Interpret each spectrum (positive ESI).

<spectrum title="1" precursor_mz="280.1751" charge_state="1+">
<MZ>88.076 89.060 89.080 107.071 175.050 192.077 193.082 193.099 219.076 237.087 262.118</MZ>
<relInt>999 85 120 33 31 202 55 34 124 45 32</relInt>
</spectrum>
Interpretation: Tentative composition C12H26NO6+. A better scan would help confirm this. Confidence 0.74. Observed at 2.0 min.
Assigned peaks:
  89.060 = C4H9O2+

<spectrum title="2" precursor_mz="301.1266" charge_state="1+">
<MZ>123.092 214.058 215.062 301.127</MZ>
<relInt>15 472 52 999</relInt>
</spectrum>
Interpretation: [M+Na]+ of C12H22O7; a weak lead is O=C(CCCCC(=O)OCCOCCO)OCCO or something close to it. Another ion of the same compound would help confirm this. Confidence 0.51. Observed at 2.0 min.

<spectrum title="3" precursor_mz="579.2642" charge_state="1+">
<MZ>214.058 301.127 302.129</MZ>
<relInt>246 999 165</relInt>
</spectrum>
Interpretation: Tentative composition C24H44NaO14+. Another ion of the same compound would help confirm this. Confidence 0.64. Observed at 2.0 min.

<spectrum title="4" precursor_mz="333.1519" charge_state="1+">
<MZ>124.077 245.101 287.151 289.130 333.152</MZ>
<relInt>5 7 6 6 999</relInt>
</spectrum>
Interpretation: Tentative composition C13H26NaO8+. A better scan would help confirm this. Observed at 2.0 min.

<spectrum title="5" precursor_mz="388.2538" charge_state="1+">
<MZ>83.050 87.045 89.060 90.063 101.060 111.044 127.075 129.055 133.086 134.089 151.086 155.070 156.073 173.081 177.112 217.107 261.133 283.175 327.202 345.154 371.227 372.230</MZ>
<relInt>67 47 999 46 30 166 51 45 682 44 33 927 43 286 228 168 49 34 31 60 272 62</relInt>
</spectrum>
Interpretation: [M+NH4]+ of C16H34O9; best candidate, uncertain: Octaethylene glycol, OCCOCCOCCOCCOCCOCCOCCOCCO. Class: Organooxygen compounds. Confidence 0.54. Observed at 2.0 min.
Candidates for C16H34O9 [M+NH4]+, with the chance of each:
  Octaethylene glycol, OCCOCCOCCOCCOCCOCCOCCOCCO (0.54)
  none of these (0.46)
Assigned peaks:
  83.050 = C5H7O+
  87.045 = C4H7O2+
  89.060 = C4H9O2+
  111.044 = C6H7O2+
  127.075 = C7H11O2+
  129.055 = C6H9O3+
  177.112 = C8H17O4+
  371.227 = C16H35O9+ (loss of NH3)

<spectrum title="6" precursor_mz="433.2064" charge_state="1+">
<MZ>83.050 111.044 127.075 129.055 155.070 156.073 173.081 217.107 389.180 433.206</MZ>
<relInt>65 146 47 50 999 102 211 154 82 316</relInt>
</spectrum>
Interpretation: [M+H]+ of C20H32O10; best candidate, uncertain: 1,4,7,14,17,20-hexaoxacyclohexacosane-8,13,21,26-tetrone, O=C1CCCCC(=O)OCCOCCOC(=O)CCCCC(=O)OCCOCCO1. Class: Carboxylic acids and derivatives. Confidence 0.67. Observed at 2.0 min.
Candidates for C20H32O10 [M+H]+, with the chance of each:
  1,4,7,14,17,20-hexaoxacyclohexacosane-8,13,21,26-tetrone, O=C1CCCCC(=O)OCCOCCOC(=O)CCCCC(=O)OCCOCCO1 (0.67)
  none of these (0.33)
Assigned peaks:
  83.050 = C5H7O+
  111.044 = C6H7O2+
  127.075 = C7H11O2+
  129.055 = C6H9O3+
  217.107 = C10H17O5+
  389.180 = C18H29O9+ (loss of C2H4O)
  433.206 = C20H33O10+ precursor

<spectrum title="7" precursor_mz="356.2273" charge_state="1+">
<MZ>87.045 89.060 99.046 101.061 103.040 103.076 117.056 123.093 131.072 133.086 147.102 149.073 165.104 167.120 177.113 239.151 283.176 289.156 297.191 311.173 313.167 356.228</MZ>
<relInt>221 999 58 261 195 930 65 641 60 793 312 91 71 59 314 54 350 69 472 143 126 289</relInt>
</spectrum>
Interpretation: Mass differences fit C2H7N to 311.173. Fragments with one fitting formula: 167.120 C9H15N2O+, 123.093 C7H11N2+, 89.060 C4H9O2+, 87.045 C4H7O2+. Commonly read as 89.060 (polyethylene glycol unit), though other structures fit. Formula candidates: C15H34NO8+, score 0.41. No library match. Observed at 2.0 min.

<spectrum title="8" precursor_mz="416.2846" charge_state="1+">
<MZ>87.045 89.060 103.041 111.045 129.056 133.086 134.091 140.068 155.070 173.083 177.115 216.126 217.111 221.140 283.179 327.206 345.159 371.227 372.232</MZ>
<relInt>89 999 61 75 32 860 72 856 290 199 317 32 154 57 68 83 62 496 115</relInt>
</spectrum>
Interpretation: Tentative composition C18H42NO9+. A better scan would help confirm this. Confidence 0.82. Observed at 2.1 min.
Assigned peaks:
  87.045 = C4H7O2+
  89.060 = C4H9O2+
  103.041 = C4H7O3+
  111.045 = C6H7O2+
  221.140 = C10H21O5+
  371.227 = C16H35O9+ (loss of C2H7N)

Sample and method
Source: Homo sapiens
Instrument: Q Exactive
Study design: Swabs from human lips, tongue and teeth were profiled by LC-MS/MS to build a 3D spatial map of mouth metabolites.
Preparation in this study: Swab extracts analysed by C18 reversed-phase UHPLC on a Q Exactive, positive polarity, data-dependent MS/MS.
Sample: material: mouth swab; method: C18 RP-UHPLC, Q Exactive, positive mode
Project: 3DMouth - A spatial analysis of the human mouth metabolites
